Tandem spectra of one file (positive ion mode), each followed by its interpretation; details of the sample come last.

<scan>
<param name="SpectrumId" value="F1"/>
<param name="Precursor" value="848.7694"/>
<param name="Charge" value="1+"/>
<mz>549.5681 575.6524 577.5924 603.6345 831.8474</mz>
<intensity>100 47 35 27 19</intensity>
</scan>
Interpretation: Best ion formula, uncertain: C53H102NO6+. Retention 27.7 min.

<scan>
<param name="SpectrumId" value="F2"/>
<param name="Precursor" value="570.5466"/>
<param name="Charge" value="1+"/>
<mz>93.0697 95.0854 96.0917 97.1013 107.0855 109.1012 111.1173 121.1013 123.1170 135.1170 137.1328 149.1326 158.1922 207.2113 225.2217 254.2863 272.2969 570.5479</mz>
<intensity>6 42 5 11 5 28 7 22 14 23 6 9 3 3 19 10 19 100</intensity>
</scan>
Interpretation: Candidate ion formulas, none certain: C35H72NO4+ (79% of fragment height). If C35H72NO4+: assigned ions: 225.2217 C15H29O+, 207.2113 C15H27+, 149.1326 C11H17+, 137.1328 C10H17+, 135.1170 C10H15+, 123.1170 C9H15+, 121.1013 C9H13+, 111.1173 C8H15+, 109.1012 C8H13+, 107.0855 C8H11+, 97.1013 C7H13+, 95.0854 C7H11+, 93.0697 C7H9+. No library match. Retention 27.7 min.

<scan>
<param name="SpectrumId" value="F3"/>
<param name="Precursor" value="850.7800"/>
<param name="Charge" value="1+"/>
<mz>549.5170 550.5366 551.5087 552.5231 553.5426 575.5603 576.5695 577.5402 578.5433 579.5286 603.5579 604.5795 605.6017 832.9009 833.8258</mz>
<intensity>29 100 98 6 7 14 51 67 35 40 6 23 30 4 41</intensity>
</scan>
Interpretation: Best ion formula, uncertain: C53H102NO6+. What was isolated is the M+2 isotope of that ion. Retention 27.7 min.

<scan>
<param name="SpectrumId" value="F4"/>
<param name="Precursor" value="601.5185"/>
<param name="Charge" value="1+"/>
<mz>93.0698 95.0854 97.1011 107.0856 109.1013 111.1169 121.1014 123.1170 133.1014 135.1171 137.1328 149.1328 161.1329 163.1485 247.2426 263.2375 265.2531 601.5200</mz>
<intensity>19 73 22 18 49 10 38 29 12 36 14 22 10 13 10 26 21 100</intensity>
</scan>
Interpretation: Best ion formula, uncertain: C39H69O4+. Retention 27.8 min.
Annotated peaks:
  93.0698 C7H9+
  95.0854 C7H11+
  97.1011 C7H13+
  107.0856 C8H11+
  109.1013 C8H13+
  111.1169 C8H15+
  121.1014 C9H13+
  123.1170 C9H15+
  133.1014 C10H13+
  135.1171 C10H15+
  137.1328 C10H17+
  149.1328 C11H17+
  161.1329 C12H17+
  163.1485 C12H19+
  247.2426 C18H31+
  263.2375 C18H31O+
  265.2531 C18H33O+
  601.5200 C39H69O4+ (precursor)

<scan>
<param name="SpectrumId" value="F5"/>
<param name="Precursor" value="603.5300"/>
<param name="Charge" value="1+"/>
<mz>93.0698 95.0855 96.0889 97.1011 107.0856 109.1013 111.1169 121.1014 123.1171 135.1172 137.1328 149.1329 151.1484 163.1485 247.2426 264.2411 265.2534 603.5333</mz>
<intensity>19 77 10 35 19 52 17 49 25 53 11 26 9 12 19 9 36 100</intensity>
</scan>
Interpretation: Small ions: 163.1485 C12H19+, 151.1484 C11H19+, 149.1329 C11H17+, 137.1328 C10H17+, 135.1172 C10H15+, 123.1171 C9H15+, 121.1014 C9H13+, 111.1169 C8H15+, 109.1013 C8H13+, 107.0856 C8H11+, 97.1011 C7H13+, 95.0855 C7H11+, 93.0698 C7H9+. Formula: undetermined. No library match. Retention 27.8 min.

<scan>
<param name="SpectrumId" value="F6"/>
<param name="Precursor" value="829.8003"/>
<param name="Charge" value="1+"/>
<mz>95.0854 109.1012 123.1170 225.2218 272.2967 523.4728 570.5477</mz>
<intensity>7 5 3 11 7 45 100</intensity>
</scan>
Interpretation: Small ions: 109.1012 C8H13+, 95.0854 C7H11+. Formula: undetermined. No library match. Retention 27.8 min.

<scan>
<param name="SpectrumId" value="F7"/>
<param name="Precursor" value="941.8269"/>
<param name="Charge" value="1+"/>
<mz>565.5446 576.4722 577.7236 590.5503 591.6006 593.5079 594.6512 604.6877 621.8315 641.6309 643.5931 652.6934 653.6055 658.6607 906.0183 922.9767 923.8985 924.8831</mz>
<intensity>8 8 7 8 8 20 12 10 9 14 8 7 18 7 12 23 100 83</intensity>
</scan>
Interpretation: Composition C59H109N2O6+; not identified further. Another ion of the same compound would help confirm this. Retention 27.8 min.

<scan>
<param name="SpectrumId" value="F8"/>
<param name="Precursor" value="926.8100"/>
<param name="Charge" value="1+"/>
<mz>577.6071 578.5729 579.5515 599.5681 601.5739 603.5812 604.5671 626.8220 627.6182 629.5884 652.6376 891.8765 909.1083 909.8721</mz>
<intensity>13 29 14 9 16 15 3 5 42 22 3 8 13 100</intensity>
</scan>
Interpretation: Composition C59H106NO6+; not identified further. What was isolated is the M+2 isotope of that ion. Retention 27.8 min.

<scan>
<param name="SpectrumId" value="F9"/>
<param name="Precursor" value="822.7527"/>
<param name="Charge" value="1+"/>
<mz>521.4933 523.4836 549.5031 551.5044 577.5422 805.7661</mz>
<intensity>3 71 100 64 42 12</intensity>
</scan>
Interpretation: Composition C51H100NO6+; not identified further. A better scan would help confirm this. Retention 27.9 min.

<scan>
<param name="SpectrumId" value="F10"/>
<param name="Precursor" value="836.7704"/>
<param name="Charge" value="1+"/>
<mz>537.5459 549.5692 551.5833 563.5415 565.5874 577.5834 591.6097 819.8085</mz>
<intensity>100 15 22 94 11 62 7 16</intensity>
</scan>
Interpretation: Best ion formula, uncertain: C52H102NO6+. Retention 28.0 min.

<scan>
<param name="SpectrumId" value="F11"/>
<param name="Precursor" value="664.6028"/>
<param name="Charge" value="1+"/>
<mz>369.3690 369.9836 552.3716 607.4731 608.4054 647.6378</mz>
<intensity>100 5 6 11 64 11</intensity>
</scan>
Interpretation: Best ion formula, uncertain: C45H78NO2+. A better scan would help confirm this. Some main peaks are unassigned, so the spectrum may be mixed. Retention 28.0 min.

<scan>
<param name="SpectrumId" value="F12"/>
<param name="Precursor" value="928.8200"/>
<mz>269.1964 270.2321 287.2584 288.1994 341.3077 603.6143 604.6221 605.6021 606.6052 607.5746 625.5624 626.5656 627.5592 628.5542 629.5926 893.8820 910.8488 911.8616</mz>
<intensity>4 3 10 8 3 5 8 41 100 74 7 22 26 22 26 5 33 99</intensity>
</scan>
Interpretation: Best ion formula, uncertain: C59H108NO6+. What was isolated is the M+2 isotope of that ion. Retention 28.1 min.

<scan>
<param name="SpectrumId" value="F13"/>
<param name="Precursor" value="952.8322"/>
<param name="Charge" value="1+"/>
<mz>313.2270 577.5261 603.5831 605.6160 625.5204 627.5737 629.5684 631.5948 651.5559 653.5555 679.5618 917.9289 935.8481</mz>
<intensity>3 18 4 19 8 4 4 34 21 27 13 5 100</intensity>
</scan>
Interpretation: Composition C61H110NO6+; not identified further. Retention 28.1 min.

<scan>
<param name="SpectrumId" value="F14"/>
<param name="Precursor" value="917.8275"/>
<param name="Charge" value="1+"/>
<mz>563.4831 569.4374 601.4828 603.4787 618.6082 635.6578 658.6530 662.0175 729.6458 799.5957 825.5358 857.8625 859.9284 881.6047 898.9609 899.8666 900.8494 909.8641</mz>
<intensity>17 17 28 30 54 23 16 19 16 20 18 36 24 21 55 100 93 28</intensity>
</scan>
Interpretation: Best ion formula, uncertain: C57H109N2O6+. Another ion of the same compound would help confirm this. Some main peaks are unassigned, so the spectrum may be mixed. Retention 28.2 min.

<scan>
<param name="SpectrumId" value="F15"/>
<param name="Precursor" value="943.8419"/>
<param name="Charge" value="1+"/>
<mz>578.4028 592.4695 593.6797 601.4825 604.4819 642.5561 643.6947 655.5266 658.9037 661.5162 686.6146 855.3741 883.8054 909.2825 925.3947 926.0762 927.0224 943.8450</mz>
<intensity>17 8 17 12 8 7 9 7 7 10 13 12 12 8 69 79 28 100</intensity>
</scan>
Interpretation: Best ion formula, uncertain: C59H111N2O6+. Another ion of the same compound would help confirm this. Retention 28.2 min.

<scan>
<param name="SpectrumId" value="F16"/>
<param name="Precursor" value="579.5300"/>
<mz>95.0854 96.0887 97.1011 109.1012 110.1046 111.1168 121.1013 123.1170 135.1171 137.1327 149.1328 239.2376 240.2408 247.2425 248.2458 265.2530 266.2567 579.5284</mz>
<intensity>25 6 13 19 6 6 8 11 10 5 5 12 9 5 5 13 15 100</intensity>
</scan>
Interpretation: Small ions: 149.1328 C11H17+, 137.1327 C10H17+, 135.1171 C10H15+, 123.1170 C9H15+, 121.1013 C9H13+, 111.1168 C8H15+, 109.1012 C8H13+, 97.1011 C7H13+, 95.0854 C7H11+. Formula: undetermined. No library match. Retention 28.3 min.

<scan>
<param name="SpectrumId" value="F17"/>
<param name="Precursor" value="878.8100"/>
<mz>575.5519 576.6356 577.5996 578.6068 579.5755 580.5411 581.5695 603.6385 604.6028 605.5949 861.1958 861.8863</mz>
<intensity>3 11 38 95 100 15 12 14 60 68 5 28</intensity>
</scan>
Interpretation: Composition C55H106NO6+; not identified further. What was isolated is the M+2 isotope of that ion. Retention 28.3 min.

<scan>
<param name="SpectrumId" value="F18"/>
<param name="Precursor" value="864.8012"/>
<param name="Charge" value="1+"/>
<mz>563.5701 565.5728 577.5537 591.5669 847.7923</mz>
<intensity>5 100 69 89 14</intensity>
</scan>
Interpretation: Best ion formula, uncertain: C54H106NO6+. Retention 28.4 min.

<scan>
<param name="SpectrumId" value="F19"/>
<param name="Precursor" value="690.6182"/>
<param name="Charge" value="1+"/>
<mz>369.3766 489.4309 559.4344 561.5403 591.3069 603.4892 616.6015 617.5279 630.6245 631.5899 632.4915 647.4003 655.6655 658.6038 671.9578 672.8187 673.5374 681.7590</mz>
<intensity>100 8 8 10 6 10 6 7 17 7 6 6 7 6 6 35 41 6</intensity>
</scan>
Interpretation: Best ion formula, uncertain: C47H80NO2+. Some main peaks are unassigned, so the spectrum may be mixed. Retention 28.4 min.

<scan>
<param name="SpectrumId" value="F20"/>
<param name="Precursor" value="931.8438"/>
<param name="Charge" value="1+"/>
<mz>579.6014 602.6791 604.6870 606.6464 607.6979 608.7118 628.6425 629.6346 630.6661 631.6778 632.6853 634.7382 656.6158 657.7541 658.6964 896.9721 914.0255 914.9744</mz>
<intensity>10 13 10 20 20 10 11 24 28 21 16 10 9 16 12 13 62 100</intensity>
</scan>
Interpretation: Best ion formula, uncertain: C58H111N2O6+. Another ion of the same compound would help confirm this. Retention 28.5 min.

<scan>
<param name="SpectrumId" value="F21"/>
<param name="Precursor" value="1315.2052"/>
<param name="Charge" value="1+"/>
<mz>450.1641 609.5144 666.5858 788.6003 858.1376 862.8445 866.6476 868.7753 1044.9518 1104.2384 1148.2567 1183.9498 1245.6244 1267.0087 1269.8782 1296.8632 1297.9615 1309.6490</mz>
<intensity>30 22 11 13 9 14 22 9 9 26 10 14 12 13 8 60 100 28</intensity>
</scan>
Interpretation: Composition C90H156NO4+; not identified further. Another ion of the same compound would help confirm this. Retention 28.6 min.

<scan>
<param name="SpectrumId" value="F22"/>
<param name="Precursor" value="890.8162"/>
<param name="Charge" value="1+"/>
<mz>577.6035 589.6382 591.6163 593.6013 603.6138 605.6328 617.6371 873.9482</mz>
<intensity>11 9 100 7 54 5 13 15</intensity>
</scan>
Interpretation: Composition C56H108NO6+; not identified further. A better scan would help confirm this. Retention 28.6 min.

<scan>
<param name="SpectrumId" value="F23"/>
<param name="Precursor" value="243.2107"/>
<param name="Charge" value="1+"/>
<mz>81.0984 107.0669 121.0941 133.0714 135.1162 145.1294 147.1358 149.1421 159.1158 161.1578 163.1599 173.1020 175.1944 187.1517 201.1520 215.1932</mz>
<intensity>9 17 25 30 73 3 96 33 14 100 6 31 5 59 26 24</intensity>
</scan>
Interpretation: Composition C18H27+; not identified further. A better scan would help confirm this. Some main peaks are unassigned, so the spectrum may be mixed. Retention 28.6 min.

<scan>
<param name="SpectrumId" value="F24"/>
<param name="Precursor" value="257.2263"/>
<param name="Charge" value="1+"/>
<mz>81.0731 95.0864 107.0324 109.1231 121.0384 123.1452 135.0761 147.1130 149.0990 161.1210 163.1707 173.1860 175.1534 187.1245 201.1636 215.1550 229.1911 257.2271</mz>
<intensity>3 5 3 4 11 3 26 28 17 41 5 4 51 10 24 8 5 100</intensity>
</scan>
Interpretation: Composition C19H29+; not identified further. A better scan would help confirm this. Some main peaks are unassigned, so the spectrum may be mixed. Retention 28.6 min.

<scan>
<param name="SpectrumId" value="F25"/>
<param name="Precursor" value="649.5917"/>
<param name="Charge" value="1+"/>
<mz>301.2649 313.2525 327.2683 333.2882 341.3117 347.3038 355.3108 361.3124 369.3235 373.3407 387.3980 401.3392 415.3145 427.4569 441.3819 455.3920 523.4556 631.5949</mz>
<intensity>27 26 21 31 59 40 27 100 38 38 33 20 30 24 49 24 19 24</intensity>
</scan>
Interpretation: Best ion formula, uncertain: C45H77O2+. Retention 28.6 min.

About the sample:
Organism or sample type: Homo sapiens
MS platform: LTQ Velos ETD
Clinical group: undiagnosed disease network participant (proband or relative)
Material: blood plasma
Method: LC-MS/MS lipidomics positive mode
Project: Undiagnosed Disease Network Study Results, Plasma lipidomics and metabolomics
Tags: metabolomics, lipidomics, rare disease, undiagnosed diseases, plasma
